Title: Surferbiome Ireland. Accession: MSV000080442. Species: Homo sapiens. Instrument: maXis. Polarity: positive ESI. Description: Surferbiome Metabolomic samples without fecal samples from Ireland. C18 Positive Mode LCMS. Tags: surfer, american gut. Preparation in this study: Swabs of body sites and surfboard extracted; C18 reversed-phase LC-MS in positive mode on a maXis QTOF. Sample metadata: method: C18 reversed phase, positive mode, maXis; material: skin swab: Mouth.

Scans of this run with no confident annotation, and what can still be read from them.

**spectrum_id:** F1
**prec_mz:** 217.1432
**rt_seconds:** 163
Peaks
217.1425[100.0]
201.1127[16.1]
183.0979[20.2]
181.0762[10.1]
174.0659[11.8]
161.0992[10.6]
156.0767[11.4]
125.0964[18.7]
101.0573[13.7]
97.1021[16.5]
Tentative composition C11H21O4+. This scan alone may not settle the call.

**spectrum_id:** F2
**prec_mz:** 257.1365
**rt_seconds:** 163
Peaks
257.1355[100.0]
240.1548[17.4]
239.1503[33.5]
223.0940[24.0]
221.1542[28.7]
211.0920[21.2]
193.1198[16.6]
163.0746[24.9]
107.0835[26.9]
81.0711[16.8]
Ion formula C11H22NaO5+; adduct and structure open. This ion alone may not settle the call.

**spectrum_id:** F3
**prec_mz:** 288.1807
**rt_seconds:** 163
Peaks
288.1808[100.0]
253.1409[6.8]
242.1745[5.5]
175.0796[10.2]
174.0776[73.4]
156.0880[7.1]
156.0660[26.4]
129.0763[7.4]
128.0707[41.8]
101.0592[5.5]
Tentative composition C14H26NO5+. This scan alone may not settle the call.

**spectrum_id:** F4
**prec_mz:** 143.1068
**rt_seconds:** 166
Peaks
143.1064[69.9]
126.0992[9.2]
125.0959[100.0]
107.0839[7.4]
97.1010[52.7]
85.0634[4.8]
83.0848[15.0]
Ion C8H15O2+, likely [M+H]+ of C8H14O2; structure open. This scan alone may not settle the call.
Peak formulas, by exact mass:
  m/z 83.0848 C6H11+
  m/z 97.1010 C7H13+
  m/z 125.0959 C8H13O+
  m/z 143.1064 C8H15O2+ (precursor)
Ranked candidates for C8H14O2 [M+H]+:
  gamma-Octanolactone, CCCCC1CCC(=O)O1, p=9%
  CCCC1CCCC(=O)O1, p=4%
  none of these, p=87%

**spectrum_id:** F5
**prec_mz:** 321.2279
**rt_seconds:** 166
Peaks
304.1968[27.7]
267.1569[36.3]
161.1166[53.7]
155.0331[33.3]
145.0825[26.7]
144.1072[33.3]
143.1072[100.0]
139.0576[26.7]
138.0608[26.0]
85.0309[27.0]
Tentative composition C16H33O6+. Some main peaks are unassigned, so the spectrum may be mixed.

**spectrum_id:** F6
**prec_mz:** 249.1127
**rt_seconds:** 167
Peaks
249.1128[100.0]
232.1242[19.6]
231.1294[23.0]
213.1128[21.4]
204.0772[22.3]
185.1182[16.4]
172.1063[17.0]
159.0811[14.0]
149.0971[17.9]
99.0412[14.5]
Tentative composition C14H17O4+.

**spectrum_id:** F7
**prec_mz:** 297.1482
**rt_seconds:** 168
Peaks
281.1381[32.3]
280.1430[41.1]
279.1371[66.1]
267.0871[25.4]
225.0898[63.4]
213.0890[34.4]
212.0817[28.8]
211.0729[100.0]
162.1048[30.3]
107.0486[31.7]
Tentative composition C19H21O3+. Some main peaks are unassigned, so the spectrum may be mixed.

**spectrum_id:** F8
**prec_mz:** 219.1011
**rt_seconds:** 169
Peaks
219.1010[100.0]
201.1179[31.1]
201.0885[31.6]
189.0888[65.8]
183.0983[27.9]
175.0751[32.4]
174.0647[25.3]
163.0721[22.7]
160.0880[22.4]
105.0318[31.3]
Ion formula C13H15O3+; adduct and structure open. This scan alone may not settle the call. Some main peaks are unassigned, so the spectrum may be mixed.
